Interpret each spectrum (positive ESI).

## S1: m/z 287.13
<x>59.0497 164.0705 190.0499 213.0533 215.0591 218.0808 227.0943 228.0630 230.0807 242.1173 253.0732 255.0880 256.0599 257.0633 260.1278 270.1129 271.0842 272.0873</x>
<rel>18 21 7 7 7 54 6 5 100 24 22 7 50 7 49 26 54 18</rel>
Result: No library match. No formula scored well. Low-mass fragments fit 59.0497 C3H7O+. It comes off at 2.9 min.

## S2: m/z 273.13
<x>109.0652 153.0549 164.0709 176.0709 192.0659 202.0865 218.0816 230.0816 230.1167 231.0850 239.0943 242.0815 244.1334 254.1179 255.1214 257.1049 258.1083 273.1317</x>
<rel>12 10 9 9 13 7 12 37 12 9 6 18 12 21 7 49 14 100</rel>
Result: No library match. No formula scored well. Low-mass fragments fit 109.0652 C7H9O+. It comes off at 2.9 min.

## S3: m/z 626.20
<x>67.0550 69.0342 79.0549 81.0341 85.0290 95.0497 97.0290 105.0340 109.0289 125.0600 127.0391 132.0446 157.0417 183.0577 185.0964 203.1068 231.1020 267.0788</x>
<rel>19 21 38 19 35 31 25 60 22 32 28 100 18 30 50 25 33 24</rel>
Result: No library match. No formula scored well. Low-mass fragments fit 127.0391 C6H7O3+, 125.0600 C7H9O2+, 109.0289 C6H5O2+, 97.0290 C5H5O2+, 95.0497 C6H7O+. It comes off at 2.9 min.

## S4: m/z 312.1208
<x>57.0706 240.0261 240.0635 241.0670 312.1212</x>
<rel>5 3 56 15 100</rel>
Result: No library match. No formula scored well. It comes off at 2.9 min.

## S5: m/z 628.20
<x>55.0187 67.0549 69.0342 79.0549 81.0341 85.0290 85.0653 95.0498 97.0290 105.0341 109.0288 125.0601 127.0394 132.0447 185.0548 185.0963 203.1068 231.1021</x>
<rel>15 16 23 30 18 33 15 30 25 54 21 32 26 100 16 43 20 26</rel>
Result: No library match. No formula scored well. Low-mass fragments fit 127.0394 C6H7O3+, 125.0601 C7H9O2+, 109.0288 C6H5O2+, 97.0290 C5H5O2+, 85.0653 C5H9O+, 85.0290 C4H5O2+. It comes off at 2.9 min.

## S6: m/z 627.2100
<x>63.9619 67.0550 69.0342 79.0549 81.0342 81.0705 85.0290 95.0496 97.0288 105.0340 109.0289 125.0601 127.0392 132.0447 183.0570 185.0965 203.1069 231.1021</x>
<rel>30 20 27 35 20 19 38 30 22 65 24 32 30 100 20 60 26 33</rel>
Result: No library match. No formula scored well. Low-mass fragments fit 127.0392 C6H7O3+, 125.0601 C7H9O2+, 109.0289 C6H5O2+, 97.0288 C5H5O2+, 95.0496 C6H7O+, 85.0290 C4H5O2+. It comes off at 2.9 min.

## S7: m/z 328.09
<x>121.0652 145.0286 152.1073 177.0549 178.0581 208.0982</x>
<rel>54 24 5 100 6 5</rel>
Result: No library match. No formula scored well. Low-mass fragments fit 121.0652 C8H9O+. It comes off at 3.0 min.

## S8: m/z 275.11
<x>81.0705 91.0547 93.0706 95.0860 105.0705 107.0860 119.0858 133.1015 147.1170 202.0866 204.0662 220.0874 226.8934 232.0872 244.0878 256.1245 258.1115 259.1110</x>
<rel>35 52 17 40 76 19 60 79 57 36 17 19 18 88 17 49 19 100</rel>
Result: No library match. No formula scored well. Low-mass fragments fit 147.1170 C11H15+, 133.1015 C10H13+, 119.0858 C9H11+, 107.0860 C8H11+, 95.0860 C7H11+, 91.0547 C7H7+, 81.0705 C6H9+. Often a marker: 91.0547 (benzyl or tropylium); isomers are possible. It comes off at 3.0 min.

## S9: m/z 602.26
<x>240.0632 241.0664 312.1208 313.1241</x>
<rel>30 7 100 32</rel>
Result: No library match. No formula scored well. It comes off at 3.0 min.

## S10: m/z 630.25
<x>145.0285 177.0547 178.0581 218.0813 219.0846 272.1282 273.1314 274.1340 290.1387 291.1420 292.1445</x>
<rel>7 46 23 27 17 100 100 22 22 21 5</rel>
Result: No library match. No formula scored well. It comes off at 3.0 min.

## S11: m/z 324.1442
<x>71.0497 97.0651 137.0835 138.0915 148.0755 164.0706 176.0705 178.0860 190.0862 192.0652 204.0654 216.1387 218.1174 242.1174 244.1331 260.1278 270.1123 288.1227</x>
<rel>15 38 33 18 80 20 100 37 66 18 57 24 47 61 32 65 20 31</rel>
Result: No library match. No formula scored well. Low-mass fragments fit 148.0755 C9H10NO+, 138.0915 C8H12NO+, 97.0651 C6H9O+. It comes off at 3.0 min.

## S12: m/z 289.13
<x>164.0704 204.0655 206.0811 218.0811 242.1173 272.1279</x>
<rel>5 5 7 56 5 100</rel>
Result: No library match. No formula scored well. It comes off at 3.1 min.

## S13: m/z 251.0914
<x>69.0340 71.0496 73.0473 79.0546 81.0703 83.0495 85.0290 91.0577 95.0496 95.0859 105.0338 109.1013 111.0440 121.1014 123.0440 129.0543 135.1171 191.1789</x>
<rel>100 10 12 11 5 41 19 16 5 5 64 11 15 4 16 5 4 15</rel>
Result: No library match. No formula scored well. Low-mass fragments fit 123.0440 C7H7O2+, 111.0440 C6H7O2+, 109.1013 C8H13+, 95.0859 C7H11+, 83.0495 C5H7O+, 81.0703 C6H9+, 79.0546 C6H7+, 71.0496 C4H7O+, 69.0340 C4H5O+. It comes off at 3.2 min.

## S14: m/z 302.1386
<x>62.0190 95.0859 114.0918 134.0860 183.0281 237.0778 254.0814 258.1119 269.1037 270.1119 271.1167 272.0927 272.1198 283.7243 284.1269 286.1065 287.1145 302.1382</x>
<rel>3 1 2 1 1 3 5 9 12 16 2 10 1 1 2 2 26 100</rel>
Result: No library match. No formula scored well. Low-mass fragments fit 114.0918 C6H12NO+. It comes off at 3.2 min.

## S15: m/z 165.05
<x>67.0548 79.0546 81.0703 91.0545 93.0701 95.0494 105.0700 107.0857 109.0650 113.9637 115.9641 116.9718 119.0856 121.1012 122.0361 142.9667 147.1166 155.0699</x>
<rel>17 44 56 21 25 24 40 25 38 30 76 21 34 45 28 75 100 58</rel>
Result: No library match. No formula scored well. Low-mass fragments fit 105.0700 C8H9+, 91.0545 C7H7+, 79.0546 C6H7+. Often a marker: 91.0545 (benzyl or tropylium); isomers are possible. It comes off at 3.2 min.

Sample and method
Source: Euphorbiaceae
Mass spectrometer: Q-Exactive Plus
Preparation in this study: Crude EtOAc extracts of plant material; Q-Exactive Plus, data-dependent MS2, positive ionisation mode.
Extract: ethyl acetate
Method: Q-Exactive Plus, ddMS2, positive mode
Material: plant crude extract
Setting: New Caledonia
Study: New Caledonian Euphorbiaceae part1
